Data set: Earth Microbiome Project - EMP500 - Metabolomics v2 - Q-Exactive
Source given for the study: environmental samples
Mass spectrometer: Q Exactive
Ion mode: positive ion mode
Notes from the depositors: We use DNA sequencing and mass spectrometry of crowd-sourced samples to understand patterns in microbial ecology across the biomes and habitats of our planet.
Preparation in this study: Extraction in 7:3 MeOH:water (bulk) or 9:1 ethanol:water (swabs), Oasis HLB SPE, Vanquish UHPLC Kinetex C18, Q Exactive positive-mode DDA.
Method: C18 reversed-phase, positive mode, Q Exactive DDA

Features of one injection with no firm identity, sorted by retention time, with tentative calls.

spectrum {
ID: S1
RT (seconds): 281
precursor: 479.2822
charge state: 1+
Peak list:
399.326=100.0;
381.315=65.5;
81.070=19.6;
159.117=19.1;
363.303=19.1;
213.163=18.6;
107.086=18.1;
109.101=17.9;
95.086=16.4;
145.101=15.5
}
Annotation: Likely formula C27H46O7S ([M+H-2H2O]+, ion C27H43O5S+). Likely class: Steroids and steroid derivatives. Estimated probability 0.80.
Fragment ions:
  m/z 81.070 C6H9+
  m/z 95.086 C7H11+
  m/z 107.086 C8H11+
  m/z 109.101 C8H13+
  m/z 145.101 C11H13+
  m/z 159.117 C12H15+
  m/z 213.163 C16H21+
  m/z 381.315 C27H41O+ loss of H2O4S
  m/z 399.326 C27H43O2+ loss of SO3

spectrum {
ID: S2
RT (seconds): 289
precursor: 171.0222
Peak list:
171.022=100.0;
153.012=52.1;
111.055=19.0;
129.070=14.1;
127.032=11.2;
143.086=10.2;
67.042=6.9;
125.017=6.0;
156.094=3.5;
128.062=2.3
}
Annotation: Likely formula C6H6N2O2S ([M+H]+, ion C6H7N2O2S+). Estimated probability 0.80.
Fragment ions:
  m/z 111.055 C5H7N2O+ loss of COS
  m/z 125.017 C5H5N2S+ loss of CH2O2
  m/z 127.032 C5H7N2S+ loss of CO2
  m/z 153.012 C6H5N2OS+ loss of H2O
  m/z 171.022 C6H7N2O2S+ precursor
Ranked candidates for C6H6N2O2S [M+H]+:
  O=C(O)C=Cc1c[nH]c(=S)[nH]1 (28%)
  3-(1-sulfanylimidazol-4-yl)prop-2-enoic acid, O=C(O)C=Cc1cn(S)cn1 (7%)
  none of these (65%)

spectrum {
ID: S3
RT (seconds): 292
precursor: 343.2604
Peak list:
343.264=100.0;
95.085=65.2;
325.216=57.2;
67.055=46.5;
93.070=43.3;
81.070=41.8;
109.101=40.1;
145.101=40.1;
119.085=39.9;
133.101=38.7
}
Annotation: Small ions: 133.101 C10H13+, 119.085 C9H11+, 109.101 C8H13+, 95.085 C7H11+, 93.070 C7H9+, 81.070 C6H9+, 67.055 C5H7+. No formula scored well. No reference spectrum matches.

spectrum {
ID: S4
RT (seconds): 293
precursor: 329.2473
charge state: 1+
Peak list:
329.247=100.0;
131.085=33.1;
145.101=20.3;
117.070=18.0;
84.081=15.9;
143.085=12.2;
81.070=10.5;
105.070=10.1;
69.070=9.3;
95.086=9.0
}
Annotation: Small ions: 145.101 C11H13+, 143.085 C11H11+, 131.085 C10H11+, 117.070 C9H9+, 105.070 C8H9+, 95.086 C7H11+, 84.081 C5H10N+, 81.070 C6H9+, 69.070 C5H9+. No formula scored well. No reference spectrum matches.

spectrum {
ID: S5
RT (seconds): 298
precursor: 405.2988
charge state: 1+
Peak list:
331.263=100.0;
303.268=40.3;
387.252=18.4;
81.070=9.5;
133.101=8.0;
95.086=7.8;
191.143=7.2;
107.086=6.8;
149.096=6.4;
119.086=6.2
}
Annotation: Small ions: 149.096 C10H13O+, 133.101 C10H13+, 119.086 C9H11+, 107.086 C8H11+, 95.086 C7H11+, 81.070 C6H9+. Ranked ion formulas (unconfirmed): C25H41O4+ 0.40. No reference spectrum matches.

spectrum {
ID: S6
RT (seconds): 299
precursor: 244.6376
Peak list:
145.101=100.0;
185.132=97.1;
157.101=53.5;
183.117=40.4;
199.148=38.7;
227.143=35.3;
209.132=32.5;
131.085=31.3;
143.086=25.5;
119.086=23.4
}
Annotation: No formula scored well. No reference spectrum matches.

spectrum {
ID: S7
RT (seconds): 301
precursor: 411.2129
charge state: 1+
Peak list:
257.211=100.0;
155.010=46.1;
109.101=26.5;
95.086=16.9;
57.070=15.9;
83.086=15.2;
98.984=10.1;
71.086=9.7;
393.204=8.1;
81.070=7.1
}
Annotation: A weak lead: LPG 12:0, C18H37O9P, [M+H-H2O]+. Estimated probability 0.61.
Fragment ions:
  m/z 57.070 C4H9+
  m/z 71.086 C5H11+
  m/z 81.070 C6H9+
  m/z 83.086 C6H11+
  m/z 95.086 C7H11+
  m/z 98.984 H4O4P+
  m/z 109.101 C8H13+
  m/z 155.010 C3H8O5P+
  m/z 257.211 C15H29O3+
  m/z 393.204 C18H34O7P+ loss of H2O

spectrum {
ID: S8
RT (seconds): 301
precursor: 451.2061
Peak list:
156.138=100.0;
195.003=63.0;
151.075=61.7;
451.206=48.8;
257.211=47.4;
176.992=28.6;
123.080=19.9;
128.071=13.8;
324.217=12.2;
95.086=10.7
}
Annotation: Small ions: 156.138 C9H18NO+, 128.071 C6H10NO2+, 123.080 C8H11O+, 95.086 C7H11+. No formula scored well. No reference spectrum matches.
